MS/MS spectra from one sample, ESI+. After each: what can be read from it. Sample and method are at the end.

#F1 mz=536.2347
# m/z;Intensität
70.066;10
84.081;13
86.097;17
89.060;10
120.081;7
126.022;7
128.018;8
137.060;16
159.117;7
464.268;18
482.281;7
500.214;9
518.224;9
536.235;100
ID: Losses from the precursor: H2O to 518.224, 2 H2O to 500.214. Low-mass fragments fit 159.117 C12H15+, 120.081 C8H10N+, 89.060 C4H9O2+, 86.097 C5H12N+, 84.081 C5H10N+, 70.066 C4H8N+. Observed at 188 s.

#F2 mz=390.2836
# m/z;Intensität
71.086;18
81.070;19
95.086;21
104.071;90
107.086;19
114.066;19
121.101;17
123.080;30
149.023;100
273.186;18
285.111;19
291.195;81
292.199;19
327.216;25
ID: Ion formula probably C20H40NO6+. A better scan would help confirm this. Observed at 188 s.
Peaks: 71.086 C5H11+; 81.070 C6H9+; 95.086 C7H11+; 107.086 C8H11+; 123.080 C8H11O+; 149.023 C8H5O3+; 273.186 C18H25O2+; 291.195 C18H27O3+; 327.216 C18H31O5+

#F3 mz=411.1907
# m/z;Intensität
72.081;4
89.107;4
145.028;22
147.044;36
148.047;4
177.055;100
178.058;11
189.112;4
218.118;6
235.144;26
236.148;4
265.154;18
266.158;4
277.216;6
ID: [M+H]+ of C23H26N2O5, probably COc1cc(C=CC(=O)NCCCCNC(=O)C=Cc2ccc(O)cc2)ccc1O. Likely class: Cinnamic acids and derivatives. Observed at 189 s.
Structure candidates for C23H26N2O5 [M+H]+, most likely first: 0.71 COc1cc(C=CC(=O)NCCCCNC(=O)C=Cc2ccc(O)cc2)ccc1O; 0.04 Coumaroyl feruloylputrescine, COc1cc(C=CC(=O)N(CCCCN)C(=O)C=Cc2ccc(O)cc2)ccc1O; 0.25 other
Peaks: 72.081 C4H10N+; 145.028 C9H5O2+; 147.044 C9H7O2+ coumaroyl acylium; 177.055 C10H9O3+ feruloyl acylium; 189.112 C9H17O4+; 218.118 C13H16NO2+; 235.144 C13H19N2O2+; 265.154 C14H21N2O3+

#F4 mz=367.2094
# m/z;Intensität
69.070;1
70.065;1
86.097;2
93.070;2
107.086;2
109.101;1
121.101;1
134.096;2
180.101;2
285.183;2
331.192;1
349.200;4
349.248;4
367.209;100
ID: Losses from the precursor: H2O to 349.200. Low-mass fragments fit 134.096 C9H12N+, 109.101 C8H13+, 107.086 C8H11+, 93.070 C7H9+, 86.097 C5H12N+, 70.065 C4H8N+, 69.070 C5H9+. Observed at 189 s.

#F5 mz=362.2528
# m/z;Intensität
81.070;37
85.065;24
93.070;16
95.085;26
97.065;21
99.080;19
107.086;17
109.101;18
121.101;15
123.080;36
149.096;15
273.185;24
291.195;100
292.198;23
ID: Tentatively delta14-9-PhytoF, CCC(O)C=CC(O)C1CC(O)C(CCCCCCCC(=O)O)O1 or a related isomer (C18H32O6, [M+NH4]+). Observed at 189 s.
Structure candidates for C18H32O6 [M+NH4]+, most likely first: 0.13 delta14-10-PhytoF, CCC(O)C=CC1OC(C(O)CCCCCCCC(=O)O)CC1O; 0.09 delta14-9-PhytoF, CCC(O)C=CC(O)C1CC(O)C(CCCCCCCC(=O)O)O1; 0.04 delta10-13-PhytoF, CCC1OC(C(O)C=CC(O)CCCCCCCC(=O)O)CC1O; 0.04 FA 18:2+4O, CCC(O)C1CC(O)C(C=CC(O)CCCCCCCC(=O)O)O1; 0.70 other
Peaks: 81.070 C6H9+; 85.065 C5H9O+; 93.070 C7H9+; 95.085 C7H11+; 97.065 C6H9O+; 99.080 C6H11O+; 107.086 C8H11+; 109.101 C8H13+; 123.080 C8H11O+; 149.096 C10H13O+; 273.185 C18H25O2+; 291.195 C18H27O3+

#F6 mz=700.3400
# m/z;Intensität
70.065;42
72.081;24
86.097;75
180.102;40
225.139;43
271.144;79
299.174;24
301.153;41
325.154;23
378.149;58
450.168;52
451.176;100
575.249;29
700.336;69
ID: Low-mass fragments fit 86.097 C5H12N+, 72.081 C4H10N+, 70.065 C4H8N+. Observed at 189 s.

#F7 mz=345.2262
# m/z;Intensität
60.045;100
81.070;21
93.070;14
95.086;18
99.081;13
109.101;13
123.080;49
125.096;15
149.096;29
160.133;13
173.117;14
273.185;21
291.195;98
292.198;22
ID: The ion is C18H33O6+. Observed at 191 s.
Peaks: 81.070 C6H9+; 93.070 C7H9+; 95.086 C7H11+; 99.081 C6H11O+; 109.101 C8H13+; 123.080 C8H11O+; 125.096 C8H13O+; 149.096 C10H13O+; 173.117 C9H17O3+; 273.185 C18H25O2+; 291.195 C18H27O3+

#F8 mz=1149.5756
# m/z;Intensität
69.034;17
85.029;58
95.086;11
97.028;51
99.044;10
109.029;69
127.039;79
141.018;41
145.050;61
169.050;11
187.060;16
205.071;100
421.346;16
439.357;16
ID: Tentatively CC(=O)OC1CC(C)(C)CC2C3=CCC4C5(C)CCC(OC6OC(C(=O)O)C(O)C(OC7OCC(O)C(O)C7OC7OC(CO)C(O)C(O)C7O)C6OC6OC(CO)C(O)C(O)C6O)C(C)(C)C5CCC4(C)C3(C)CC(O)C12CO or a related isomer (C55H88O25, [M+H]+). Observed at 191 s.
Peaks: 69.034 C4H5O+; 85.029 C4H5O2+; 95.086 C7H11+; 97.028 C5H5O2+; 99.044 C5H7O2+; 109.029 C6H5O2+; 127.039 C6H7O3+; 141.018 C6H5O4+; 145.050 C6H9O4+; 169.050 C8H9O4+; 187.060 C8H11O5+; 205.071 C8H13O6+; 421.346 C30H45O+; 439.357 C30H47O2+

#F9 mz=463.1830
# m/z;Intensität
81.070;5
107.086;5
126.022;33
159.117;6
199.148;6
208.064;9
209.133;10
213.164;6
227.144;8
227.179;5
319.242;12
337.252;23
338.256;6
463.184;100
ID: Tentatively Diferuloyl putrescine, COc1cc(C=CC(=O)NCCCCNC(=O)C=Cc2ccc(O)c(OC)c2)ccc1O (C24H28N2O6, [M+Na]+). A better scan would help confirm this. Observed at 192 s.
Structure candidates for C24H28N2O6 [M+Na]+, most likely first: 0.61 Diferuloyl putrescine, COc1cc(C=CC(=O)NCCCCNC(=O)C=Cc2ccc(O)c(OC)c2)ccc1O; 0.04 COc1ccc(C=CC(=O)NCCCCNC(=O)C=Cc2ccc(OC)c(O)c2)cc1O; 0.35 other
Peaks: 81.070 C6H9+; 107.086 C8H11+; 159.117 C12H15+; 199.148 C15H19+; 208.064 C13H8N2O+•; 209.133 C16H17+; 213.164 C16H21+; 227.144 C16H19O+; 227.179 C17H23+; 463.184 C24H28N2NaO6+ precursor

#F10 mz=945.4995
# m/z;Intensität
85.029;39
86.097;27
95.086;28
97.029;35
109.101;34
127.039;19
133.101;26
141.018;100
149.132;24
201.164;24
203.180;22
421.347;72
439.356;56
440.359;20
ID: Low-mass fragments fit 149.132 C11H17+, 109.101 C8H13+, 95.086 C7H11+, 86.097 C5H12N+, 85.029 C4H5O2+. Observed at 193 s.

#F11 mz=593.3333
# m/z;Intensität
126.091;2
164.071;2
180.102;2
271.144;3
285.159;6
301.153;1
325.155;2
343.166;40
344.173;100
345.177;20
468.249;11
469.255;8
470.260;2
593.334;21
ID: C33H45N4O6+; most likely C33H44N4O6 as [M+H]+. No structure assigned. Likely class: Tetrapyrroles and derivatives. Observed at 193 s.
Structure candidates for C33H44N4O6 [M+H]+, most likely first: 0.16 CCC1=C(C)C(Cc2[nH]c(C=C3N=C(CC4NC(=O)C(C)C4CC)C(C)=C3CCC(=O)O)c(CCC(=O)O)c2C)NC1=O (in silico); 0.84 other
Peaks: 285.159 C17H21N2O2+; 343.166 C19H23N2O4+; 344.173 C19H24N2O4+•; 468.249 C26H34N3O5+; 469.255 C28H37O6+; 593.334 C33H45N4O6+ precursor

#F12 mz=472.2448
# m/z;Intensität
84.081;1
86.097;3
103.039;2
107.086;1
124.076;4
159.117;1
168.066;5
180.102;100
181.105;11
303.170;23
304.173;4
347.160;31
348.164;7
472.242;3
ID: Ion formula probably C25H34N3O6+. This spectrum alone may not be enough to confirm it. Observed at 194 s.
Structure candidates for C25H33N3O6 [M+H]+, most likely first: 0.10 O=C(C=Cc1ccc(O)c(O)c1)NCCCCNCCCNC(=O)CCc1ccc(O)c(O)c1; 0.03 NCCCCN(CCCNC(=O)CCc1ccc(O)c(O)c1)C(=O)C=Cc1ccc(O)c(O)c1 (in silico); 0.87 other
Peaks: 124.076 C7H10NO+; 168.066 C8H10NO3+; 180.102 C10H14NO2+; 303.170 C17H23N2O3+; 347.160 C18H23N2O5+; 472.242 C25H34N3O6+ precursor

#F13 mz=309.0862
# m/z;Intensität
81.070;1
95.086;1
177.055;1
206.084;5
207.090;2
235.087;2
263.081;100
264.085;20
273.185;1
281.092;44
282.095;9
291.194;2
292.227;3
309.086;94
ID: [M+H]+ of C17H12N2O4, probably Flazin, O=C(O)c1cc2c([nH]c3ccccc32)c(-c2ccc(CO)o2)n1. Observed at 194 s.
Structure candidates for C17H12N2O4 [M+H]+, most likely first: 0.75 Flazin, O=C(O)c1cc2c([nH]c3ccccc32)c(-c2ccc(CO)o2)n1; 0.25 other
Peaks: 263.081 C16H11N2O2+; 281.092 C16H13N2O3+; 309.086 C17H13N2O4+ precursor

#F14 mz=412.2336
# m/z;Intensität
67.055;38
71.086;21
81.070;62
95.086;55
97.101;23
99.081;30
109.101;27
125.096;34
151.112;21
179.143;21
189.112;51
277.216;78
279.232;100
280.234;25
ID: Ion formula probably C18H38NO7S+. A better scan would help confirm this. Observed at 195 s.
Peaks: 67.055 C5H7+; 71.086 C5H11+; 81.070 C6H9+; 95.086 C7H11+; 97.101 C7H13+; 99.081 C6H11O+; 109.101 C8H13+; 125.096 C8H13O+; 151.112 C10H15O+; 179.143 C12H19O+; 189.112 C9H17O4+

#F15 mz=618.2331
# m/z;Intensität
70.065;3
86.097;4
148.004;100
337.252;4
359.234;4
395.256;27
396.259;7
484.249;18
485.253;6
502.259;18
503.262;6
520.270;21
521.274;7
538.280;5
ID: Tentatively 3-Sulfocholyltaurine, CC(CCC(=O)NCCS(=O)(=O)O)C1CCC2C3C(O)CC4CC(OS(=O)(=O)O)CCC4(C)C3CC(O)C12C or a related isomer (C26H45NO10S2, [M+Na]+). Likely class: Steroids and steroid derivatives. Observed at 196 s.
Structure candidates for C26H45NO10S2 [M+Na]+, most likely first: 0.14 3-Sulfocholyltaurine, CC(CCC(=O)NCCS(=O)(=O)O)C1CCC2C3C(O)CC4CC(OS(=O)(=O)O)CCC4(C)C3CC(O)C12C; 0.09 CC(CCC(=O)NCCS(=O)(=O)O)C1CCC2C3C(OS(=O)(=O)O)CC4CC(O)CCC4(C)C3CC(O)C12C; 0.07 CC(CCC(=O)NCCS(=O)(=O)O)C1CCC2C3C(OS(=O)(=O)O)C(O)C4CC(O)CCC4(C)C3CCC12C; 0.70 other
Peaks: 86.097 C5H12N+; 520.270 C26H43NNaO6S+; 538.280 C26H45NNaO7S+

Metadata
Sample origin: Mus musculus
Acquired on: Q Exactive
Study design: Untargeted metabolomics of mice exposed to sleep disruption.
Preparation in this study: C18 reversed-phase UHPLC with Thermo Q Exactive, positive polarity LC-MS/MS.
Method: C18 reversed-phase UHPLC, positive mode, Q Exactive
Strain: C57BL/6N
Treatment: sleep disruption (group not specified)
Title: ONR MouseStudy
